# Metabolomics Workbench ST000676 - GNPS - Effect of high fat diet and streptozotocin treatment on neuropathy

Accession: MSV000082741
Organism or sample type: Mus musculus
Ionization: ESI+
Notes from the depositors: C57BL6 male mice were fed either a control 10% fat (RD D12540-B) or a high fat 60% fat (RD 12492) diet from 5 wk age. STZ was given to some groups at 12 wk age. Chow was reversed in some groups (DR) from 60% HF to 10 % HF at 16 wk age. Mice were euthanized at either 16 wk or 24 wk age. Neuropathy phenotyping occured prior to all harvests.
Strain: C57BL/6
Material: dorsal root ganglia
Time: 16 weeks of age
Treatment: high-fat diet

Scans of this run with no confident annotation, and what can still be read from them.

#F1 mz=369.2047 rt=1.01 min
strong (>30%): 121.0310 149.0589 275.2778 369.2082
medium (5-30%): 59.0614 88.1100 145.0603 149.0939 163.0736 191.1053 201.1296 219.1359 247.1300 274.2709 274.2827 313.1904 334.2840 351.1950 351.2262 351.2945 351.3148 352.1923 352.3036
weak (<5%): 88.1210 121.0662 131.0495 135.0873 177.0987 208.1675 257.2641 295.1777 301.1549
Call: Tentative composition C23H29O4+. A better scan would help confirm this.

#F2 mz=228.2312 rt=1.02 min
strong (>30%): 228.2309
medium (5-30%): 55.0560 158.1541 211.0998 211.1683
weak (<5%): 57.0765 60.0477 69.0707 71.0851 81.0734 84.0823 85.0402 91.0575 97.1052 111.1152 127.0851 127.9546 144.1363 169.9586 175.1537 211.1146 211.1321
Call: Tentative composition C14H30NO+.

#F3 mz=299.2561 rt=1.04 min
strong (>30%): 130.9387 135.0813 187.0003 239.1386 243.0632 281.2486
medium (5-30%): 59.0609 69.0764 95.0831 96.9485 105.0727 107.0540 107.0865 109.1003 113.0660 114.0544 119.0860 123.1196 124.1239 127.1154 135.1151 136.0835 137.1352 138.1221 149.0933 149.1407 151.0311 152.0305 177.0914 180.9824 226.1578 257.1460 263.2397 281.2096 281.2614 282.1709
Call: The ion is C18H35O3+. A better scan would help confirm this.

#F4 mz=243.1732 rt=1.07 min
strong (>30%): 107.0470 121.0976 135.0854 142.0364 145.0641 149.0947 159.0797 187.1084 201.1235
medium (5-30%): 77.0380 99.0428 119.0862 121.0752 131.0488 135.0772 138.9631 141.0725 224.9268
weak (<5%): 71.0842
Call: Fragments with one fitting formula: 119.0862 C9H11+, 77.0380 C6H5+.

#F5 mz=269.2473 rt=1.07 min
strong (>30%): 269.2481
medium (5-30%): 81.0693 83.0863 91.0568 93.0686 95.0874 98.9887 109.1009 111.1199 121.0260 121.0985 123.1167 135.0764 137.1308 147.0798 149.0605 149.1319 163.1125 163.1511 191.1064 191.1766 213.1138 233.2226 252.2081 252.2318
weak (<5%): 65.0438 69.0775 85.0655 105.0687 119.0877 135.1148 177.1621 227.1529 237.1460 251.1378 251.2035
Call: Tentative composition C17H33O2+.

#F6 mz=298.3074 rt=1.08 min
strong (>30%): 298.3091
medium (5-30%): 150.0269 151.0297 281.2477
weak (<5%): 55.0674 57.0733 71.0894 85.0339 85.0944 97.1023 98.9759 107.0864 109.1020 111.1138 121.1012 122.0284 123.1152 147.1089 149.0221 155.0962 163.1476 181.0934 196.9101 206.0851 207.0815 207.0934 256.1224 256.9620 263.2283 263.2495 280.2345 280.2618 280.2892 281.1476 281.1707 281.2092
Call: Tentative composition C19H40NO+. A better scan would help confirm this.

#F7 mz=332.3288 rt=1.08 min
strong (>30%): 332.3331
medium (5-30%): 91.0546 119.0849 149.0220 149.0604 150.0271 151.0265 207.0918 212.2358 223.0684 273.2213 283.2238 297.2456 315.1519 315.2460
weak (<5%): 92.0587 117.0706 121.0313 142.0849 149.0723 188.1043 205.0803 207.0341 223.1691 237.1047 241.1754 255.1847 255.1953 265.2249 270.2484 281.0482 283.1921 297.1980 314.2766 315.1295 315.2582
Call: The ion is C23H42N+.

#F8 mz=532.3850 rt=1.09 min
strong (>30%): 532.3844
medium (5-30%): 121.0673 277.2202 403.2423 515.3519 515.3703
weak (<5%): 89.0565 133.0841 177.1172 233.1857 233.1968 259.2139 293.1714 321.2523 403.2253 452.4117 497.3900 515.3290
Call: Tentative composition C28H54NO8+. A better scan would help confirm this.

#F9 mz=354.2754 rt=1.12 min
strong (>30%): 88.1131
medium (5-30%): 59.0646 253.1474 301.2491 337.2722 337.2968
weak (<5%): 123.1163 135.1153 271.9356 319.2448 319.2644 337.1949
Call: Fragments with one fitting formula: 88.1131 C5H14N+. Formula candidates: C19H36N3O3+ (50% of fragment height).

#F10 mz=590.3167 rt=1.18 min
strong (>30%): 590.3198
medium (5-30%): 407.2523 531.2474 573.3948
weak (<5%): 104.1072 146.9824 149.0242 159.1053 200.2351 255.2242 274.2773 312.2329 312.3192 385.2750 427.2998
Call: Tentatively the lipid LPC 22:6 (C30H50NO7P, [M+Na]+).
Peak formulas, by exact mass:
146.9824 C2H5NaO4P+
385.2750 C25H37O3+
531.2474 C27H41NaO7P+
590.3198 C30H50NNaO7P+ (precursor)

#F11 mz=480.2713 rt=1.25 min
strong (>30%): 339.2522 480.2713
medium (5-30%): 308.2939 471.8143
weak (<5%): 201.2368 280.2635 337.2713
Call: Likely the lipid PE 17:1 (C22H42NO8P, [M+H]+). A better scan would help confirm this.
Peak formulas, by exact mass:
308.2939 C20H38NO+
339.2522 C20H35O4+
480.2713 C22H43NO8P+ (precursor)

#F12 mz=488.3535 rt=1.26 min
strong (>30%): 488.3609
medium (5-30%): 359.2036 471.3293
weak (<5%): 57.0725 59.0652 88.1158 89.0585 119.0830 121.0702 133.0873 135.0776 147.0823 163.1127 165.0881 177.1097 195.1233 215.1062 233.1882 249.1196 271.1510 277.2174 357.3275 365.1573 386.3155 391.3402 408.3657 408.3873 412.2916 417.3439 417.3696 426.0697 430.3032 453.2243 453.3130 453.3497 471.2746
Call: Tentative composition C26H50NO7+. A better scan would help confirm this.
Peak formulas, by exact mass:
195.1233 C8H19O5+
215.1062 C14H15O2+
233.1882 C16H25O+
359.2036 C18H31O7+
391.3402 C22H47O5+
471.3293 C26H47O7+
488.3609 C26H50NO7+ (precursor)

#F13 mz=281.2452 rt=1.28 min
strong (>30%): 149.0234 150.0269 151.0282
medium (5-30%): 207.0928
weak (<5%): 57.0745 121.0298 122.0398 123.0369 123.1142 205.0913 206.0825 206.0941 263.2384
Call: Tentative composition C18H33O2+. This ion alone may not settle the call. Much of the strong signal is not assigned to this ion.

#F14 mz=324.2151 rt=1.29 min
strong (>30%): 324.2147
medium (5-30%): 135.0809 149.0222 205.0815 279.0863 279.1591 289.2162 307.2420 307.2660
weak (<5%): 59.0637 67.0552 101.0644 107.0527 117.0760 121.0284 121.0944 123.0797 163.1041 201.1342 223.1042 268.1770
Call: Tentative composition C18H30NO4+. A better scan would help confirm this.
Candidates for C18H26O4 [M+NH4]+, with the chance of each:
Dipentyl phthalate, CCCCCOC(=O)c1ccccc1C(=O)OCCCCC: 0.07
1-O-butyl 4-O-hexyl benzene-1,4-dicarboxylate, CCCCCCOC(=O)c1ccc(C(=O)OCCCC)cc1: 0.04
something else: 0.89
Peak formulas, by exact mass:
67.0552 C5H7+
121.0284 C7H5O2+
123.0797 C8H11O+
135.0809 C9H11O+
149.0222 C8H5O3+
279.1591 C16H23O4+
324.2147 C18H30NO4+ (precursor)

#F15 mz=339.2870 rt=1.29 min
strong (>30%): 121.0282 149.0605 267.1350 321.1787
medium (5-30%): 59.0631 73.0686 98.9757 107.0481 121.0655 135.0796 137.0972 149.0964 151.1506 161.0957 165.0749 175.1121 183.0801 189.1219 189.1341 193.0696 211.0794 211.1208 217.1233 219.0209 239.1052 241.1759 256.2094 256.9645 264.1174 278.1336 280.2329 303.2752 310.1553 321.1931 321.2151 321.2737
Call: Fragments with one fitting formula: 121.0655 C8H9O+.
